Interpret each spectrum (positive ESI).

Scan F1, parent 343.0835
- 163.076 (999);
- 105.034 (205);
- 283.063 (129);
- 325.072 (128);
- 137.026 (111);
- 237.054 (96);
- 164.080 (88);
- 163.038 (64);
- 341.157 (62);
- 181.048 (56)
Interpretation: Losses from the precursor: H2O to 325.072, C2H4O2 to 283.063. Formula: undetermined. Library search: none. Retention time: 118 s.

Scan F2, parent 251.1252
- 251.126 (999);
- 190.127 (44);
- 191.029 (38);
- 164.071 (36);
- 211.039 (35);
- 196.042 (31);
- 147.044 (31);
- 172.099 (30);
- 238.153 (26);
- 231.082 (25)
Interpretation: Best ion formula, uncertain: C12H20NaO4+. A better scan would help confirm this. Retention time: 119 s.

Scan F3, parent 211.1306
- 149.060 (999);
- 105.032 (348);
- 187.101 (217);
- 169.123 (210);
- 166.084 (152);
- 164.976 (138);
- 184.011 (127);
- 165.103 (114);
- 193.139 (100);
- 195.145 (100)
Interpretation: By mass alone: 165.103 C9H13N2O+. Formula: undetermined. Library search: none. Retention time: 119 s.

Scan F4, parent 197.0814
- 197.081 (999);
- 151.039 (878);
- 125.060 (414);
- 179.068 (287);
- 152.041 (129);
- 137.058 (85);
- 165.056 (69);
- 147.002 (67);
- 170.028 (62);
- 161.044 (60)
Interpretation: Likely formula C10H12O4 ([M+H]+, ion C10H13O4+). Class: Organooxygen compounds. A better scan would help confirm this. Estimated probability 0.91. Retention time: 120 s.
Fragment ions: 125.060 C7H9O2+ (C3H4O2 lost) | 151.039 C8H7O3+ (C2H6O lost) | 197.081 C10H13O4+ precursor
Ranked candidates for C10H12O4 [M+H]+: beta-Hydroxypropiovanillone, COc1cc(C(=O)CCO)ccc1O: 0.11 | something else: 0.89

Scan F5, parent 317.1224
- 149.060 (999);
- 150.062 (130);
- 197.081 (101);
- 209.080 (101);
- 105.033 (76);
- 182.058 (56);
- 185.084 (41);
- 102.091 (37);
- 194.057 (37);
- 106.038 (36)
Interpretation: Best ion formula, uncertain: C14H21O8+. Possibly formed in the source. Estimated probability 0.84. Retention time: 123 s.
Fragment ions: 105.033 C7H5O+ | 149.060 C9H9O2+ (C5H12O6 lost) | 197.081 C10H13O4+ (C4H8O4 lost) | 209.080 C11H13O4+ (C3H8O4 lost)

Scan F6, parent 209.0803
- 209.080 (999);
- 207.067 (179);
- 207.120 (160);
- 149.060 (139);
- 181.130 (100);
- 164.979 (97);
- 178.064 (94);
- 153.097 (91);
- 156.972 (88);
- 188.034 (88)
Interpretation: Best ion formula, uncertain: C11H13O4+. A better scan would help confirm this. Retention time: 123 s.

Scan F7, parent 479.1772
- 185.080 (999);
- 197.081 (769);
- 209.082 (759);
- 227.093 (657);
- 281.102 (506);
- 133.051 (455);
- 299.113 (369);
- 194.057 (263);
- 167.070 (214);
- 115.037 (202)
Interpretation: [M+H]+ of C20H30O13; a weak lead is Kelampayoside A, COc1cc(OC2OC(COC3OCC(O)(CO)C3O)C(O)C(O)C2O)cc(OC)c1OC or something close to it. A better scan would help confirm this. Estimated probability 0.54. Retention time: 123 s.
Fragment ions: 167.070 C9H11O3+ | 185.080 C9H13O4+ | 194.057 C10H10O4+• | 197.081 C10H13O4+ | 281.102 C14H17O6+ (C6H14O7 lost) | 299.113 C14H19O7+ (C6H12O6 lost)
Ranked candidates for C20H30O13 [M+H]+: Kelampayoside A, COc1cc(OC2OC(COC3OCC(O)(CO)C3O)C(O)C(O)C2O)cc(OC)c1OC: 0.13 | COc1cc(OC2OC(COC3OCC(O)C(O)C3O)C(O)C(O)C2O)cc(OC)c1OC: 0.06 | something else: 0.81

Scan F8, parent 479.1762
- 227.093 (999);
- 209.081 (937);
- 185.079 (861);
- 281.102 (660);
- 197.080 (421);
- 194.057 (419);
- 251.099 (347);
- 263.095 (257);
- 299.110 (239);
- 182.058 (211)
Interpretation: The ion is C20H31O13+. Retention time: 124 s.

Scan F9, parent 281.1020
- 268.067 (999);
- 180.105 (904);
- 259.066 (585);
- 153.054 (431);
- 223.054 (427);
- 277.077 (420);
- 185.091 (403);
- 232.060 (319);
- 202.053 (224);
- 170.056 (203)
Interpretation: Best ion formula, uncertain: C14H17O6+. Retention time: 124 s.

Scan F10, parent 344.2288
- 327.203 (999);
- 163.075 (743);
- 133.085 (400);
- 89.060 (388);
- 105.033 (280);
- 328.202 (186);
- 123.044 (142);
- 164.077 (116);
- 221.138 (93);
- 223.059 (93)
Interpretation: Best ion formula, uncertain: C14H34NO8+. A better scan would help confirm this. Estimated probability 0.86. Retention time: 127 s.
Fragment ions: 89.060 C4H9O2+ | 105.033 C7H5O+ | 123.044 C7H7O2+ | 133.085 C6H13O3+ | 163.075 C10H11O2+ (C4H23NO6 lost)

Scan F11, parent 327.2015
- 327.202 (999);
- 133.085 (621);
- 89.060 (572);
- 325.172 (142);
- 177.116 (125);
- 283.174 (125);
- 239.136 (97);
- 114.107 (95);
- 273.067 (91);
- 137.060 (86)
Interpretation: The ion is C14H31O8+. Retention time: 128 s.

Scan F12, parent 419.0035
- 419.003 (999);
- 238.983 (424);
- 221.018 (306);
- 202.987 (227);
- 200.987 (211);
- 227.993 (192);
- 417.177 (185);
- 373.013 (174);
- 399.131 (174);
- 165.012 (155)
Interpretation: The ion is C12H19Cl3NaO8+. A better scan would help confirm this. Retention time: 132 s.

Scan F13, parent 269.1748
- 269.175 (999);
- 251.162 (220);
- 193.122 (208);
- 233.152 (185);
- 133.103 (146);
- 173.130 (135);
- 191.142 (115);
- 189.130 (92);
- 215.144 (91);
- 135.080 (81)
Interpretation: The ion is C15H25O4+. A better scan would help confirm this. Retention time: 133 s.

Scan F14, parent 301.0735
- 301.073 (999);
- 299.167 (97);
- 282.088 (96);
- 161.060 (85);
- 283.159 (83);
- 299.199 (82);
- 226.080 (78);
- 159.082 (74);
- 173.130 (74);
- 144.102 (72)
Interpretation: Best ion formula, uncertain: C16H14ClN2O2+. A better scan would help confirm this. Retention time: 133 s.

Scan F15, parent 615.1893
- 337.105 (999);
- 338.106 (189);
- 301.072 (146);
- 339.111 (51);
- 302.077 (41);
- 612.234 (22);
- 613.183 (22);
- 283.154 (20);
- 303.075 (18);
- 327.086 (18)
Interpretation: Formula: undetermined. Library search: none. Retention time: 134 s.

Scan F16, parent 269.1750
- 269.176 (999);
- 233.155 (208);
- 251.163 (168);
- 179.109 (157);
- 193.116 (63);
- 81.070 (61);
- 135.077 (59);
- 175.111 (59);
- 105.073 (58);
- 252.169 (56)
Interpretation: The ion is C15H25O4+. Retention time: 134 s.

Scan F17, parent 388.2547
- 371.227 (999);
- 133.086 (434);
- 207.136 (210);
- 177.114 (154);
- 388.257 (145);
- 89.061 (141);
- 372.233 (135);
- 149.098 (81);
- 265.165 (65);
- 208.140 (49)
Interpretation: [M+NH4]+ of C16H34O9, probably Octaethylene glycol, OCCOCCOCCOCCOCCOCCOCCOCCO. A better scan would help confirm this. Estimated probability 0.78. Retention time: 138 s.
Fragment ions: 89.061 C4H9O2+ (*CCOCCO) | 133.086 C6H13O3+ (*CCOCCOCCO) | 177.114 C11H15NO+• | 371.227 C16H35O9+ (NH3 lost) | 388.257 C16H38NO9+ precursor
Ranked candidates for C16H34O9 [M+NH4]+: Octaethylene glycol, OCCOCCOCCOCCOCCOCCOCCOCCO: 0.78 | something else: 0.22

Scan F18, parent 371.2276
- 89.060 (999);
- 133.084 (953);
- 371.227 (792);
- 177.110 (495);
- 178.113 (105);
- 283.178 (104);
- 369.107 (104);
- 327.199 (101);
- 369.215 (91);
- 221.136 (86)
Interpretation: The ion is C16H35O9+. A better scan would help confirm this. Retention time: 138 s.

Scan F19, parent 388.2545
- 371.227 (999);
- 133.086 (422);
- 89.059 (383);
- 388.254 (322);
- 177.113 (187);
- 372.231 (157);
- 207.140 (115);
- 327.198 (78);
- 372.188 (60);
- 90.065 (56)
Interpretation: [M+NH4]+ of C16H34O9, probably Octaethylene glycol, OCCOCCOCCOCCOCCOCCOCCOCCO. A better scan would help confirm this. Estimated probability 0.78. Retention time: 139 s.
Fragment ions: 89.059 C4H9O2+ (*CCOCCO) | 133.086 C6H13O3+ (*CCOCCOCCO) | 177.113 C8H17O4+ (*CCOCCOCCOCCO) | 371.227 C16H35O9+ (NH3 lost) | 388.254 C16H38NO9+ precursor
Ranked candidates for C16H34O9 [M+NH4]+: Octaethylene glycol, OCCOCCOCCOCCOCCOCCOCCOCCO: 0.78 | something else: 0.22

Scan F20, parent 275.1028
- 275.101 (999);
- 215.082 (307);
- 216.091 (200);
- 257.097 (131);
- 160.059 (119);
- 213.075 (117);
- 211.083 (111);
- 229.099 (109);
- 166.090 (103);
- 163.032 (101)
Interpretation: Best ion formula, uncertain: C14H15N2O4+. A better scan would help confirm this. Retention time: 139 s.

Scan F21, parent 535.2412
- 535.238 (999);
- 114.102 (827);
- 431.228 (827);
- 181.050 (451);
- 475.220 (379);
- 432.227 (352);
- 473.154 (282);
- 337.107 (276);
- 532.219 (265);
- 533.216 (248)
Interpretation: Losses from the precursor: C2H4O2 to 475.220. By mass alone: 114.102 C5H12N3+. Formula: undetermined. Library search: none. Retention time: 141 s.

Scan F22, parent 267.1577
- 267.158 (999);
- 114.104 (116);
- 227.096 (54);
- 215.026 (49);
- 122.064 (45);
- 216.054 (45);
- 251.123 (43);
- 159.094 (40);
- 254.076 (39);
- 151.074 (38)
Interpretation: Formula: undetermined. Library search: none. Retention time: 144 s.

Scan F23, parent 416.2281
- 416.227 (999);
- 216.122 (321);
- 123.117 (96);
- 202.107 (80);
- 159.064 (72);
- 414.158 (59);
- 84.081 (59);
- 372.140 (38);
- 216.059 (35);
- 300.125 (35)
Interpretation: Likely formula C20H33NO8 ([M+H]+, ion C20H34NO8+). A better scan would help confirm this. Estimated probability 0.76. Retention time: 145 s.
Fragment ions: 84.081 C5H10N+ | 123.117 C9H15+ | 202.107 C9H16NO4+ | 216.122 C10H18NO4+ | 416.227 C20H34NO8+ precursor
Ranked candidates for C20H33NO8 [M+H]+: COC(=O)CCC(=O)OCCN1C(C)(C)CC(OC(=O)CCC(=O)O)CC1(C)C (in silico): 0.10 | something else: 0.90

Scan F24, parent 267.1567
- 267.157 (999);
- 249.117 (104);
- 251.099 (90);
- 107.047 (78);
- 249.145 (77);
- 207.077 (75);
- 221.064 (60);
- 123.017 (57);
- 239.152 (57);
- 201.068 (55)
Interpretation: The ion is C13H24NaO4+. A better scan would help confirm this. Retention time: 145 s.

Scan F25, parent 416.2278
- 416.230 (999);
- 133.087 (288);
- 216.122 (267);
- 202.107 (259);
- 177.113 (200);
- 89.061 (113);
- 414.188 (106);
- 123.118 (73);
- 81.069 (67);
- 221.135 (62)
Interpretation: The ion is C20H34NO8+. A better scan would help confirm this. Retention time: 146 s.

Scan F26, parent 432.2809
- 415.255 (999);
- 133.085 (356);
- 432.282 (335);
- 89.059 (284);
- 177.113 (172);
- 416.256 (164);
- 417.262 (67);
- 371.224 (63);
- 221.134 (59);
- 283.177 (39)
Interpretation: [M+NH4]+ of C18H38O10, probably Nonaethylene glycol, OCCOCCOCCOCCOCCOCCOCCOCCOCCO. Class: Organooxygen compounds. Estimated probability 0.86. Retention time: 147 s.
Fragment ions: 89.059 C4H9O2+ (*CCOCCO) | 133.085 C6H13O3+ (*CCOCCOCCO) | 177.113 C8H17O4+ (*CCOCCOCCOCCO) | 221.134 C17H17+ | 415.255 C18H39O10+ (NH3 lost) | 432.282 C18H42NO10+ precursor
Ranked candidates for C18H38O10 [M+NH4]+: Nonaethylene glycol, OCCOCCOCCOCCOCCOCCOCCOCCOCCO: 0.86 | something else: 0.14

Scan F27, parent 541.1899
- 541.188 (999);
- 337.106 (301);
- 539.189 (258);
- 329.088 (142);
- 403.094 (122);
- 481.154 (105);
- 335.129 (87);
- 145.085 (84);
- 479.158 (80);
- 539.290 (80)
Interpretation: The ion is C23H34NaO13+. Another ion of the same compound would help confirm this. Retention time: 147 s.

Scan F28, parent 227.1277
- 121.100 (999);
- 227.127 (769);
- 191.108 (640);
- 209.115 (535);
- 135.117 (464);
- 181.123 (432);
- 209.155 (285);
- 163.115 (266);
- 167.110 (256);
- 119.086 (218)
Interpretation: The ion is C12H19O4+. Retention time: 148 s.

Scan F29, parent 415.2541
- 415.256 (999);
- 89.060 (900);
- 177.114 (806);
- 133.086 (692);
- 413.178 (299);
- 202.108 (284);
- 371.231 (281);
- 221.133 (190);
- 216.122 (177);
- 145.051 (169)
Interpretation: [M+H]+ of C18H38O10, probably Nonaethylene glycol, OCCOCCOCCOCCOCCOCCOCCOCCOCCO. Retention time: 148 s.

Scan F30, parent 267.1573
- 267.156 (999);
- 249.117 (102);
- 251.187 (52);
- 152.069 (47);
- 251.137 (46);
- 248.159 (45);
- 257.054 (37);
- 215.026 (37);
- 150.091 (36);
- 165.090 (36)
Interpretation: Best ion formula, uncertain: C13H24NaO4+. A better scan would help confirm this. Retention time: 148 s.

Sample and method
Species: Homo sapiens
Acquired on: maXis
Study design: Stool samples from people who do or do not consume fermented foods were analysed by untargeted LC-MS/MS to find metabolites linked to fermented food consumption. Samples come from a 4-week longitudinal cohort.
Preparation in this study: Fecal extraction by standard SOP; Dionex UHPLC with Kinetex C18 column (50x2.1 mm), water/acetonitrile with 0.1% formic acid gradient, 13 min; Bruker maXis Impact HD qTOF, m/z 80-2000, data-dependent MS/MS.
Material: feces
Study: Danone fermentation study
Keywords: fecal, fermentation, fermented foods
